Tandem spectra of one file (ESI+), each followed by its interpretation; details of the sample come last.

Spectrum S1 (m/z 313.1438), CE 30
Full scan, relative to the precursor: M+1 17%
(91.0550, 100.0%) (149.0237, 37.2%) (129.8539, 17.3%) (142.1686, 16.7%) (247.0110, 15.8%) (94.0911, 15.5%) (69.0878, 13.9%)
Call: [M+H]+ of C19H20O4; a weak lead is Benzyl butyl phthalate, CCCCOC(=O)c1ccccc1C(=O)OCc1ccccc1 or something close to it. Class: Benzene and substituted derivatives. Retention 4.7 min.
Candidates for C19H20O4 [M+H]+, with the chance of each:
64% Benzyl butyl phthalate, CCCCOC(=O)c1ccccc1C(=O)OCc1ccccc1
36% something else
Peaks:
91.0550 C7H7+
149.0237 C8H5O3+ (C11H16O lost)

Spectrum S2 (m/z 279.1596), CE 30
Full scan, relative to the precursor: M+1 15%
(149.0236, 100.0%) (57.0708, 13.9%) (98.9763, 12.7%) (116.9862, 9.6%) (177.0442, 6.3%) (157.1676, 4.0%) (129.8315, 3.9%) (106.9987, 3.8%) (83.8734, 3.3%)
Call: Ion C16H23O4+, likely [M+H]+ of C16H22O4; structure open. Class: Benzene and substituted derivatives. Retention 4.6 min.
Candidates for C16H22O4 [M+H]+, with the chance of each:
30% MEHP, CCCCC(CC)COC(=O)c1ccccc1C(=O)O
8% Dibutyl phthalate, CCCCOC(=O)c1ccccc1C(=O)OCCCC
6% Octyl hydrogen phthalate, CCCCCCCCOC(=O)c1ccccc1C(=O)O
4% Diisobutyl phthalate, CC(C)COC(=O)c1ccccc1C(=O)OCC(C)C
52% something else
Peaks:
57.0708 C4H9+
149.0236 C8H5O3+ (C8H18O lost)

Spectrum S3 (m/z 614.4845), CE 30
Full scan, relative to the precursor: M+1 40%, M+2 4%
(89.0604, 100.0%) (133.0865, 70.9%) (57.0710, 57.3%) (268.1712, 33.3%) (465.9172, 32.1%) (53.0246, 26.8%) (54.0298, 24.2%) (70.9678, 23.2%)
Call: Best ion formula, uncertain: C31H68NO10+. Class: Organooxygen compounds. Retention 4.7 min.
Peaks:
57.0710 C4H9+
89.0604 C4H9O2+
133.0865 C6H13O3+
268.1712 C18H22NO+

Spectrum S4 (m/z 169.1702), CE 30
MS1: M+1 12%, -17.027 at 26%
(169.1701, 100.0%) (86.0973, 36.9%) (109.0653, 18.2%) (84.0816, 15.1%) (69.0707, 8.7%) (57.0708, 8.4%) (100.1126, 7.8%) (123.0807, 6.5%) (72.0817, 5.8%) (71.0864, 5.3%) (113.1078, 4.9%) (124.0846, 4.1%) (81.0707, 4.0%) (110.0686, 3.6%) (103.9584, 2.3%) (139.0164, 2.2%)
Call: Ion C10H21N2+, likely [M+H]+ of C10H20N2; structure open. Retention 4.7 min.
Peaks:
57.0708 C4H9+ (C6H12N2 lost)
69.0707 C5H9+ (C5H12N2 lost)
71.0864 C5H11+ (C5H10N2 lost)
72.0817 C4H10N+ (C6H11N lost)
81.0707 C6H9+ (C4H12N2 lost)
84.0816 C5H10N+ (C5H11N lost)
86.0973 C5H12N+ (C5H9N lost)
100.1126 C6H14N+ (C4H7N lost)
113.1078 C6H13N2+ (C4H8 lost)
169.1701 C10H21N2+ (precursor)

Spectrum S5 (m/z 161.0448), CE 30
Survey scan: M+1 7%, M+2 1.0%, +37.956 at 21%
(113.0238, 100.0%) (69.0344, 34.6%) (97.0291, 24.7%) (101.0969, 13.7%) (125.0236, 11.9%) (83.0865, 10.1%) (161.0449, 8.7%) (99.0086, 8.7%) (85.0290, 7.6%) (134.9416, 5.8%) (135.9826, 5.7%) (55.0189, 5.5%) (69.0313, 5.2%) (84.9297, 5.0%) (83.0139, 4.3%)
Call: Best ion formula, uncertain: C6H9O5+. Retention 4.6 min.
Candidates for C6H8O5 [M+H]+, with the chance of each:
13% 2-(1,2-dihydroxyethyl)-4-hydroxy-2H-furan-5-one, O=C1OC(C(O)CO)C=C1O
5% 2-[(1S)-1,2-dihydroxyethyl]-3-hydroxy-2H-furan-5-one, O=C1C=C(O)C(C(O)CO)O1
82% something else
Peaks:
55.0189 C3H3O+ (C3H6O4 lost)
69.0344 C4H5O+ (C2H4O4 lost)
83.0139 C4H3O2+ (C2H6O3 lost)
85.0290 C4H5O2+ (C2H4O3 lost)
97.0291 C5H5O2+ (CH2O2 + H2O lost)
99.0086 C4H3O3+ (C2H6O2 lost)
113.0238 C5H5O3+ (CH4O2 lost)
125.0236 C6H5O3+ (2 H2O lost)
161.0449 C6H9O5+ (precursor)

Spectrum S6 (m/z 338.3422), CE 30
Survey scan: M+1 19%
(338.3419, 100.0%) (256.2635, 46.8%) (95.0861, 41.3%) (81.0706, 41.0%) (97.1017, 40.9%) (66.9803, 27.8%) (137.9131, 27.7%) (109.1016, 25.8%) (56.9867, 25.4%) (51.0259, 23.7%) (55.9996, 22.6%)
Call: Best ion formula, uncertain: C22H44NO+. Retention 4.7 min.

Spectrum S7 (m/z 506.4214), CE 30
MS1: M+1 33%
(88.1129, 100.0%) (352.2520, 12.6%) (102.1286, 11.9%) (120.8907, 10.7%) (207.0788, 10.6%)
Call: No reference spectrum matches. No confident formula. Low-mass fragments fit 102.1286 C6H16N+, 88.1129 C5H14N+. Retention 4.6 min.

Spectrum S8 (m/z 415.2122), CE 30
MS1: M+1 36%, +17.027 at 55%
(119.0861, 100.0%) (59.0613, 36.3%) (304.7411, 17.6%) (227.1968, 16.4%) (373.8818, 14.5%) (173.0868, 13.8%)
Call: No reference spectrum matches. No confident formula. Low-mass fragments fit 119.0861 C9H11+, 59.0613 C2H7N2+. Retention 4.7 min.

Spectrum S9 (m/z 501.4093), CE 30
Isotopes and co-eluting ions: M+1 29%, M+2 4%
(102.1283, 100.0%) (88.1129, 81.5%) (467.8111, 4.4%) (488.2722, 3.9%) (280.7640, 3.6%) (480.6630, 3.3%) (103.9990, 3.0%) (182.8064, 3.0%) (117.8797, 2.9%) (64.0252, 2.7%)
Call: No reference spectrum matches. No confident formula. Low-mass fragments fit 102.1283 C6H16N+, 88.1129 C5H14N+. Retention 4.7 min.

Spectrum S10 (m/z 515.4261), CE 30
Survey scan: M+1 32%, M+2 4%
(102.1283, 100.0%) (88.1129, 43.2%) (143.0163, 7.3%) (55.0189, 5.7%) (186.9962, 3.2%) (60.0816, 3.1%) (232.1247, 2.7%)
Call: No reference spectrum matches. No confident formula. Low-mass fragments fit 102.1283 C6H16N+, 88.1129 C5H14N+, 55.0189 C3H3O+. Retention 4.7 min.

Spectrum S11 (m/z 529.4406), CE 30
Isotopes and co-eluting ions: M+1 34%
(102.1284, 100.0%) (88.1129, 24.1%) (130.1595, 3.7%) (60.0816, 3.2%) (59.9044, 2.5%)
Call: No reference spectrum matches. No confident formula. Low-mass fragments fit 102.1284 C6H16N+, 88.1129 C5H14N+. Retention 4.7 min.

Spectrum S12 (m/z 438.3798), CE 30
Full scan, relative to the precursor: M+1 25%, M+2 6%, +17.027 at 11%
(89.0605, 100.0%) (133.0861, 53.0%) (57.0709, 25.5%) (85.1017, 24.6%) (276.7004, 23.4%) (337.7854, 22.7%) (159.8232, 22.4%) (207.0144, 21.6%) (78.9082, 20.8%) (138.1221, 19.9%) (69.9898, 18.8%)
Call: Ion C23H52NO6+, likely [M+NH4]+ of C23H48O6; structure open. Class: Organooxygen compounds. This scan alone may not settle the call. Retention 4.7 min.
Candidates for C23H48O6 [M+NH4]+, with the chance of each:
30% 2-[2-[2-[2-(2-tridecoxyethoxy)ethoxy]ethoxy]ethoxy]ethanol, CCCCCCCCCCCCCOCCOCCOCCOCCOCCO
70% something else
Peaks:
57.0709 C4H9+
85.1017 C6H13+

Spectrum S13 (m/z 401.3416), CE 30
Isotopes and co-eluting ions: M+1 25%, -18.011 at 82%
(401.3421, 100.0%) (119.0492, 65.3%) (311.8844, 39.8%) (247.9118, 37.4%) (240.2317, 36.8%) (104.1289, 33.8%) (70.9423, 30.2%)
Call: Best ion formula, uncertain: C27H45O2+. Some main peaks are unassigned, so the spectrum may be mixed. Retention 4.7 min.

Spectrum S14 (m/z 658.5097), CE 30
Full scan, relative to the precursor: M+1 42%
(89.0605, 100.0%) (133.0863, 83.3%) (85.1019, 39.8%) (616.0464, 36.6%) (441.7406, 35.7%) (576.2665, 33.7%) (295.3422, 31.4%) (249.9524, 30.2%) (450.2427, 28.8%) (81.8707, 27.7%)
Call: Ion C33H72NO11+, likely [M+NH4]+ of C33H68O11; structure open. Some main peaks are unassigned, so the spectrum may be mixed. Retention 4.6 min.

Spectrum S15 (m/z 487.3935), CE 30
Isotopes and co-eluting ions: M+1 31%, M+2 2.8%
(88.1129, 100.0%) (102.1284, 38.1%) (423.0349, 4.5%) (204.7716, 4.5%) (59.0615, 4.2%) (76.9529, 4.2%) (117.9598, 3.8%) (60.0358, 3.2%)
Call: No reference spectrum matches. Tentative formulas, best first: C27H55N2O3S+ (64% of fragment height). Low-mass fragments fit 102.1284 C6H16N+, 88.1129 C5H14N+. Retention 4.7 min.

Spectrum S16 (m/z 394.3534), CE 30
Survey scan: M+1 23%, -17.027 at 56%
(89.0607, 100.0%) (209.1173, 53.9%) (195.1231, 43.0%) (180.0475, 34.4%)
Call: Ion C21H48NO5+, likely [M+NH4]+ of C21H44O5; structure open. Class: Organooxygen compounds. This scan alone may not settle the call. Retention 4.7 min.
Candidates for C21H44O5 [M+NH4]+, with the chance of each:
12% 2-[2-[2-(2-tridecoxyethoxy)ethoxy]ethoxy]ethanol, CCCCCCCCCCCCCOCCOCCOCCOCCO
6% 2-[2-[2-(2-tridecan-7-yloxyethoxy)ethoxy]ethoxy]ethanol, CCCCCCC(CCCCCC)OCCOCCOCCOCCO
4% CCCCCCCCCCCC(C)OCCOCCOCCOCCO (in silico)
78% something else
Peaks:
195.1231 C8H19O5+ (C13H29N lost)

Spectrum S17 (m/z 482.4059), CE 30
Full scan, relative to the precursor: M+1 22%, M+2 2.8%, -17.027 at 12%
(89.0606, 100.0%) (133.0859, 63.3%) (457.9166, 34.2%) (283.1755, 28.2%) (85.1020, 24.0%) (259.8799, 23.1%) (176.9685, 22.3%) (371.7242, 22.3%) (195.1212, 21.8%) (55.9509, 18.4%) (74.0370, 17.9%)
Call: Ion C25H56NO7+, likely [M+NH4]+ of C25H52O7; structure open. Class: Organooxygen compounds. Retention 4.6 min.
Candidates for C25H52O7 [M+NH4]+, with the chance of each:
30% CCCCCCCCCCCCCOCCOCCOCCOCCOCCOCCO
4% CCCCCCCCCCCC(C)OCCOCCOCCOCCOCCOCCO (in silico)
3% CC(C)CCCCCCCCCCOCCOCCOCCOCCOCCOCCO
63% something else
Peaks:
85.1020 C6H13+
283.1755 C12H27O7+ (C13H29N lost)

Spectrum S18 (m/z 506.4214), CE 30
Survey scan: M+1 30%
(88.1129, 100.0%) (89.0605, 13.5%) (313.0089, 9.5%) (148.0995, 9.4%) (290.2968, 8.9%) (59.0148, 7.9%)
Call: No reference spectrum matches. Tentative formulas, best first: C31H56NO4+ (53% of fragment height). Low-mass fragments fit 89.0605 C4H9O2+, 88.1129 C5H14N+. Retention 4.7 min.

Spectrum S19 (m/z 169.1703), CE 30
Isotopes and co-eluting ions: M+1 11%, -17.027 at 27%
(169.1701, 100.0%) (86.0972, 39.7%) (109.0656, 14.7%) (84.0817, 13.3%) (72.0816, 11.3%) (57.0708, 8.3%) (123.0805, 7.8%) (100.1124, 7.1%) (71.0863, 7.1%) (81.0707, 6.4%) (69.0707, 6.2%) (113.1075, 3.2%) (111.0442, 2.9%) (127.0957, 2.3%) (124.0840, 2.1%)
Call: Ion C10H21N2+, likely [M+H]+ of C10H20N2; structure open. Retention 4.6 min.
Peaks:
57.0708 C4H9+ (C6H12N2 lost)
69.0707 C5H9+ (C5H12N2 lost)
71.0863 C5H11+ (C5H10N2 lost)
72.0816 C4H10N+ (C6H11N lost)
81.0707 C6H9+ (C4H12N2 lost)
84.0817 C5H10N+ (C5H11N lost)
86.0972 C5H12N+ (C5H9N lost)
100.1124 C6H14N+ (C4H7N lost)
113.1075 C6H13N2+ (C4H8 lost)
169.1701 C10H21N2+ (precursor)

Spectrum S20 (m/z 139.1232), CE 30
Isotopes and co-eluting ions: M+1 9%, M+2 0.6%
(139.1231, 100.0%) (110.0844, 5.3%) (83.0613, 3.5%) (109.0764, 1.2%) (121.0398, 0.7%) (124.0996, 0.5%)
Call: Ion C8H15N2+, likely [M+H]+ of C8H14N2; structure open. Retention 4.6 min.
Peaks:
83.0613 C4H7N2+ (C4H8 lost)
109.0764 C6H9N2+ (C2H6 lost)
139.1231 C8H15N2+ (precursor)

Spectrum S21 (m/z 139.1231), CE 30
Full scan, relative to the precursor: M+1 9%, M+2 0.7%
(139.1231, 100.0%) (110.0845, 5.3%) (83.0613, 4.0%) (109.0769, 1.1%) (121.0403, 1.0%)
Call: Ion C8H15N2+, likely [M+H]+ of C8H14N2; structure open. Retention 4.7 min.
Peaks:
83.0613 C4H7N2+ (C4H8 lost)
109.0769 C6H9N2+ (C2H6 lost)
139.1231 C8H15N2+ (precursor)

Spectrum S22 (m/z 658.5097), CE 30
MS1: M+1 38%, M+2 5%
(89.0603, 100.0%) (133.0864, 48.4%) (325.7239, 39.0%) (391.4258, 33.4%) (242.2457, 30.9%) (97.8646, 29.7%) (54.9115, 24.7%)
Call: [M+NH4]+ of C33H68O11; a weak lead is C13-Alcohol-10-ethoxylate, CCCCCCCCCCCCCOCCOCCOCCOCCOCCOCCOCCOCCOCCOCCO or something close to it. Retention 4.7 min.

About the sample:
Source: Homo sapiens
MS platform: Thermo Q Exactive Orbitrap
Extract: methanol
Clinical group: healthy control
Method: reversed-phase C18, positive mode
Material: whole blood
Run details: sample source: Whole blood; disease state: Healthy control
Dataset: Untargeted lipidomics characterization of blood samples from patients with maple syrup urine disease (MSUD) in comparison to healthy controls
